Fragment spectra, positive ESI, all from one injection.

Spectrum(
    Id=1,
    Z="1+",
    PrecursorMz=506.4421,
    peak_list=[(55.0549, 15, "C4H7+"), (57.0705, 18, "C4H9+"), (69.0707, 20, "C5H9+"), (71.0861, 7, "C5H11+"), (74.0969, 8), (81.0708, 5, "C6H9+"), (83.0859, 23, "C6H11+"), (85.1020, 6, "C6H13+"), (89.0603, 100), (91.0576, 5), (95.0858, 7, "C7H11+"), (97.1018, 22, "C7H13+"), (111.1170, 10, "C8H15+"), (133.0862, 37), (209.0481, 6), (224.0594, 8), (239.1487, 8, "C10H23O6+"), (252.0975, 6)]
)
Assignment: Tentatively CCCCCCCCC=CCCCCCCCCOCCOCCOCCOCCOCCO or a related isomer (C28H56O6, [M+NH4]+). Class: Organooxygen compounds. Eluted at 812 s.
Structure candidates for C28H56O6 [M+NH4]+, most likely first: CCCCCCCCC=CCCCCCCCCOCCOCCOCCOCCOCCO: 0.60; none of these: 0.40

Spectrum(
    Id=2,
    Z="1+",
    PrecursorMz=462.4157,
    peak_list=[(55.0550, 6, "C4H7+"), (57.0707, 13, "C4H9+"), (67.0550, 5, "C5H7+"), (69.0706, 19, "C5H9+"), (71.0864, 6, "C5H11+"), (81.0706, 8, "C6H9+"), (83.0861, 20, "C6H11+"), (85.1017, 8, "C6H13+"), (89.0603, 100), (95.0861, 6, "C7H11+"), (97.1018, 21, "C7H13+"), (107.0711, 5, "C4H11O3+"), (111.1171, 9, "C8H15+"), (133.0860, 31), (177.1127, 6), (195.1231, 13, "C8H19O5+"), (216.7852, 33), (303.3201, 9)]
)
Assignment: Tentatively 2-[2-[2-(2-octadec-9-enoxyethoxy)ethoxy]ethoxy]ethanol, CCCCCCCCC=CCCCCCCCCOCCOCCOCCOCCO or a related isomer (C26H52O5, [M+NH4]+). Class: Organooxygen compounds. Eluted at 813 s.
Structure candidates for C26H52O5 [M+NH4]+, most likely first: 2-[2-[2-(2-octadec-9-enoxyethoxy)ethoxy]ethoxy]ethanol, CCCCCCCCC=CCCCCCCCCOCCOCCOCCOCCO: 0.62; none of these: 0.38

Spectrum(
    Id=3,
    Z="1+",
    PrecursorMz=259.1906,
    peak_list=[(55.0550, 15, "C4H7+"), (57.0706, 35, "C4H9+"), (59.0499, 3), (69.0706, 14, "C5H9+"), (71.0862, 35, "C5H11+"), (83.0498, 15, "C5H7O+"), (83.0862, 5, "C6H11+"), (95.0860, 2), (101.0602, 100, "C5H9O2+"), (107.0860, 2), (109.1017, 3), (111.0444, 70, "C6H7O2+"), (125.1327, 5, "C9H17+"), (129.0549, 88, "C6H9O3+"), (135.1170, 11, "C10H15+"), (147.0653, 57, "C6H11O4+"), (149.1326, 4, "C11H17+"), (177.1634, 3)]
)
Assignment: Likely Mono(2-ethylhexyl) adipate, CCCCC(CC)COC(=O)CCCCC(=O)O or a close isomer (C14H26O4, [M+H]+). Class: Fatty Acyls. Eluted at 824 s.
Structure candidates for C14H26O4 [M+H]+, most likely first: Mono(2-ethylhexyl) adipate, CCCCC(CC)COC(=O)CCCCC(=O)O: 0.40; Diisobutyl adipate, CC(C)COC(=O)CCCCC(=O)OCC(C)C: 0.04; none of these: 0.56

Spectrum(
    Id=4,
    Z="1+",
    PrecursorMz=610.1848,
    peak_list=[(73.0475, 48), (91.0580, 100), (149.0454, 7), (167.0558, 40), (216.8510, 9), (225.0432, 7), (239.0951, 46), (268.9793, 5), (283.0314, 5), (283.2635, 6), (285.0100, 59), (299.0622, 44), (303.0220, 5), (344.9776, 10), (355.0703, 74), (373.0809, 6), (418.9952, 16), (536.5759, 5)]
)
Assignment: Reads as siloxane background ion. Eluted at 826 s.

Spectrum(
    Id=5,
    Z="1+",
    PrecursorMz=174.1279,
    peak_list=[(57.0706, 2, "C4H9+"), (93.0432, 1), (106.0655, 2, "C7H8N+ (loss of C5H8)"), (107.9518, 1), (118.0658, 8, "C8H8N+ (loss of C4H8)"), (131.0734, 2), (132.0807, 18, "C9H10N+ (loss of C3H6)"), (144.0805, 2, "C10H10N+ (loss of C2H6)"), (145.0890, 5, "C10H11N+•"), (146.0965, 7, "C10H12N+ (loss of C2H4)"), (150.9755, 11), (151.0251, 1), (158.0969, 2, "C11H12N+ (loss of CH4)"), (159.1048, 6, "C11H13N+•"), (167.0556, 5), (169.0352, 2), (174.1278, 100, "precursor")]
)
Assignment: Likely 2,2,4-Trimethyl-1,2-dihydroquinoline, CC1=CC(C)(C)Nc2ccccc21 (C12H15N, [M+H]+). Class: Quinolines and derivatives. Eluted at 827 s.
Structure candidates for C12H15N [M+H]+, most likely first: 2,2,4-Trimethyl-1,2-dihydroquinoline, CC1=CC(C)(C)Nc2ccccc21: 0.83; none of these: 0.17

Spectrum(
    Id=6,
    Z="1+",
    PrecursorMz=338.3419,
    peak_list=[(55.0550, 33, "C4H7+"), (57.0706, 76, "C4H9+"), (69.0706, 94, "C5H9+"), (71.0862, 55, "C5H11+"), (81.0705, 50, "C6H9+"), (83.0862, 100, "C6H11+"), (85.1018, 28, "C6H13+"), (95.0861, 48, "C7H11+"), (97.0654, 25, "C6H9O+"), (97.1017, 89, "C7H13+"), (100.0762, 31, "C5H10NO+"), (109.1016, 32, "C8H13+"), (111.1172, 41, "C8H15+"), (114.0918, 25, "C6H12NO+"), (121.1015, 34, "C9H13+"), (135.1171, 37, "C10H15+"), (303.3050, 24, "C22H39+ (loss of H2O + NH3)"), (338.3419, 51, "precursor")]
)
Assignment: Likely formula C22H43NO ([M+H]+, ion C22H44NO+). Eluted at 834 s.

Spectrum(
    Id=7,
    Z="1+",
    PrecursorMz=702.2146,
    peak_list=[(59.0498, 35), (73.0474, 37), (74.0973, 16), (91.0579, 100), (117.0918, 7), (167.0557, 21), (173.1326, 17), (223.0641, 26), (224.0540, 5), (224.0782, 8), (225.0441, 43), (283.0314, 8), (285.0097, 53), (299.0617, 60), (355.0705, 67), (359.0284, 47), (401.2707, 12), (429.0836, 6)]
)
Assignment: Reads as siloxane background ion. Eluted at 852 s.

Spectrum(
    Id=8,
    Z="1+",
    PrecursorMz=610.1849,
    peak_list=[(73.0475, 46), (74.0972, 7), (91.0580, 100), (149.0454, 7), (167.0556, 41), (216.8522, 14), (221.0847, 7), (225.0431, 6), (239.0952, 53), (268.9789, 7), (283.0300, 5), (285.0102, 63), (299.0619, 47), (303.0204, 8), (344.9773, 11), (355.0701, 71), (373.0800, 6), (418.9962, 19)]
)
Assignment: Reads as siloxane background ion. Eluted at 856 s.

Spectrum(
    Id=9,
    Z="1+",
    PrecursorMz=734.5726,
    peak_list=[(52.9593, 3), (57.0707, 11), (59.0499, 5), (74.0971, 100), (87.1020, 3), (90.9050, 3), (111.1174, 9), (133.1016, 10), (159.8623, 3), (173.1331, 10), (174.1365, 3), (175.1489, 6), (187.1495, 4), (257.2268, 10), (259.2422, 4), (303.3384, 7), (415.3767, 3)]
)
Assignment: Candidate ion formulas, none certain: C47H76NO5+ 0.46. Eluted at 900 s.

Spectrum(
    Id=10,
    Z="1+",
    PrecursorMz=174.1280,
    peak_list=[(57.0705, 2, "C4H9+"), (90.9484, 1), (118.0656, 7, "C8H8N+ (loss of C4H8)"), (132.0808, 21, "C9H10N+ (loss of C3H6)"), (144.0812, 2, "C10H10N+ (loss of C2H6)"), (145.0887, 4, "C10H11N+•"), (146.0966, 5, "C10H12N+ (loss of C2H4)"), (149.0452, 2), (150.9758, 25), (158.0967, 2, "C11H12N+ (loss of CH4)"), (159.1042, 5, "C11H13N+•"), (167.0561, 3), (169.0355, 4), (174.1279, 100, "precursor")]
)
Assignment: Ion formula C12H16N+; adduct and structure open. Eluted at 912 s.

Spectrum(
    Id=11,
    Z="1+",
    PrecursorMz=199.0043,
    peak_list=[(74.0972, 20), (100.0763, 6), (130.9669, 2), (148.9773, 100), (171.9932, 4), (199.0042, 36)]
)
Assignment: Reads as inorganic or metal-containing ion. Eluted at 913 s.

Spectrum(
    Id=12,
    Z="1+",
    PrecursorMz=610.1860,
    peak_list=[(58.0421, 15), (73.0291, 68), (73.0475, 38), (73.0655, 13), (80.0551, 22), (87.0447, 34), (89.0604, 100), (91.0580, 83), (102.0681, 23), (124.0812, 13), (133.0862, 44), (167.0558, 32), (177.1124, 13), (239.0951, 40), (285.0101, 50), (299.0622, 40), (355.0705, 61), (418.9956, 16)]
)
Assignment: Reads as siloxane background ion. A better scan would help confirm this. Eluted at 915 s.

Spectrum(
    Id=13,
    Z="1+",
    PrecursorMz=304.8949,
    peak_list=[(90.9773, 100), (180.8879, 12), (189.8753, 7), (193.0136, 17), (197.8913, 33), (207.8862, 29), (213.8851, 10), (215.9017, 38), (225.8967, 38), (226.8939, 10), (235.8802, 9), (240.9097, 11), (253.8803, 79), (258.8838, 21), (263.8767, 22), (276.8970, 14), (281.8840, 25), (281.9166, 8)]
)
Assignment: Reads as inorganic or metal-containing ion. Eluted at 916 s.

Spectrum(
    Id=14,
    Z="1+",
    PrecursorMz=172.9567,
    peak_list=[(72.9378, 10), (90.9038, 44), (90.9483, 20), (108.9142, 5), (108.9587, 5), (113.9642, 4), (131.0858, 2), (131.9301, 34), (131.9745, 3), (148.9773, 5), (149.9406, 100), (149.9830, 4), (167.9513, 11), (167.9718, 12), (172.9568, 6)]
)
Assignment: Reads as inorganic or metal-containing ion. Eluted at 916 s.

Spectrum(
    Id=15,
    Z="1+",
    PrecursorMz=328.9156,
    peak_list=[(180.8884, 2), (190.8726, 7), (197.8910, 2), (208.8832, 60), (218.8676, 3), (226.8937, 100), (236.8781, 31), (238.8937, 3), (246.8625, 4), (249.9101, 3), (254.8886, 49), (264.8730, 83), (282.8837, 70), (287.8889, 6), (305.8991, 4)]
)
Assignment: Reads as inorganic or metal-containing ion. Eluted at 918 s.

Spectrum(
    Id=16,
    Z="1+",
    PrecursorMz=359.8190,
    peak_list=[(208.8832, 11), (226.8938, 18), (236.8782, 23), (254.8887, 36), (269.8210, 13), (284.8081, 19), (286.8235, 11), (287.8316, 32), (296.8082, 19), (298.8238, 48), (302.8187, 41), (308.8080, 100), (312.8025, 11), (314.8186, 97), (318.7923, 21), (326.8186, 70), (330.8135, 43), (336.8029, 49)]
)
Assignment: Reads as inorganic or metal-containing ion. Eluted at 918 s.

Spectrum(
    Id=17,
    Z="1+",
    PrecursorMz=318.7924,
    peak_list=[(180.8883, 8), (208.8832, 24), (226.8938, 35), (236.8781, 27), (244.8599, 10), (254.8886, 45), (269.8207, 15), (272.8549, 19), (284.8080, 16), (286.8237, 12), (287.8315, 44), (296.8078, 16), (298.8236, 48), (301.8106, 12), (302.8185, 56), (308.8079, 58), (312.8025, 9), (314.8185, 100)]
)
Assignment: Reads as inorganic or metal-containing ion. Eluted at 918 s.

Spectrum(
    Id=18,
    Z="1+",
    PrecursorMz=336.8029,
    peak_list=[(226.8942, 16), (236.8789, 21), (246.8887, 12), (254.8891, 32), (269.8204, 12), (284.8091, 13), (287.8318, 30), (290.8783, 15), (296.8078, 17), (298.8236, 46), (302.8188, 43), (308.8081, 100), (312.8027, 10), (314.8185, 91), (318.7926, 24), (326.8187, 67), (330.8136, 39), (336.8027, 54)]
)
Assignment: Reads as inorganic or metal-containing ion. Eluted at 918 s.

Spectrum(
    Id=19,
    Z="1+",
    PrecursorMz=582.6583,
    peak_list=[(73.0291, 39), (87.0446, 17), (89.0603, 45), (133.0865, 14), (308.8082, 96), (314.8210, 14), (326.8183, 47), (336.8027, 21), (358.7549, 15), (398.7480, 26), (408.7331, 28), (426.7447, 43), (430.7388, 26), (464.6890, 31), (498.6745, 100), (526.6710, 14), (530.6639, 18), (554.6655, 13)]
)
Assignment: Reads as inorganic or metal-containing ion. Eluted at 919 s.

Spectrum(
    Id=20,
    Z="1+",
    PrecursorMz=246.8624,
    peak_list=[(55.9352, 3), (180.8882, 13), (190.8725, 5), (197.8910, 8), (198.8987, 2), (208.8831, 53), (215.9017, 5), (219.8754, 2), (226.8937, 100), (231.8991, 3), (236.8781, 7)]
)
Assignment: Reads as inorganic or metal-containing ion. Eluted at 920 s.

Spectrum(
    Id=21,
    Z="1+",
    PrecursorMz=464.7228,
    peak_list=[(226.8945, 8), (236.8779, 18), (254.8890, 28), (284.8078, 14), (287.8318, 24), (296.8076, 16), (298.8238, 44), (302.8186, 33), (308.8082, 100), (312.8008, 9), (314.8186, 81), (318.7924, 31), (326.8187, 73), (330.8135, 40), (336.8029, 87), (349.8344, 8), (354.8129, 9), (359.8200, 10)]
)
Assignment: Reads as inorganic or metal-containing ion. Eluted at 920 s.

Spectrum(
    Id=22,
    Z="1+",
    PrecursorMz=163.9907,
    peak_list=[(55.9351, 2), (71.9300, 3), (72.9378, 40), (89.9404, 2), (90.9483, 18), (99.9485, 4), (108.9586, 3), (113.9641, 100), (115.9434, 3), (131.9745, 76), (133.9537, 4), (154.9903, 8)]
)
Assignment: Reads as inorganic or metal-containing ion. Eluted at 920 s.

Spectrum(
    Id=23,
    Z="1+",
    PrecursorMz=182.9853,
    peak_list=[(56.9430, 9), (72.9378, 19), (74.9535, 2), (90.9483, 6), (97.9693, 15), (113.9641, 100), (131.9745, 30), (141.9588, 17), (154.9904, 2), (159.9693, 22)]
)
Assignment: Reads as inorganic or metal-containing ion. Eluted at 920 s.

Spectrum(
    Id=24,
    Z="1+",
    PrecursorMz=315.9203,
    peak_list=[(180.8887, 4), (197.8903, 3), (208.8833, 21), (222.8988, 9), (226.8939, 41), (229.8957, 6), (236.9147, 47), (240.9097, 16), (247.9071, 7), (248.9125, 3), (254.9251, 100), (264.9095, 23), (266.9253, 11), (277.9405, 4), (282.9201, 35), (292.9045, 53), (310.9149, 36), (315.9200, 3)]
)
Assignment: Reads as inorganic or metal-containing ion. Eluted at 921 s.

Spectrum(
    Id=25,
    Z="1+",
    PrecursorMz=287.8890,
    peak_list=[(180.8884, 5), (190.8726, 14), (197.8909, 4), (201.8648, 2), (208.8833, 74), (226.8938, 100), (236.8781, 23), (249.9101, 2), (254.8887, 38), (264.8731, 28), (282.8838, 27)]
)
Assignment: Reads as inorganic or metal-containing ion. Eluted at 921 s.

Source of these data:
MS platform: Q Exactive HF
Sample: run type: blank
Dataset: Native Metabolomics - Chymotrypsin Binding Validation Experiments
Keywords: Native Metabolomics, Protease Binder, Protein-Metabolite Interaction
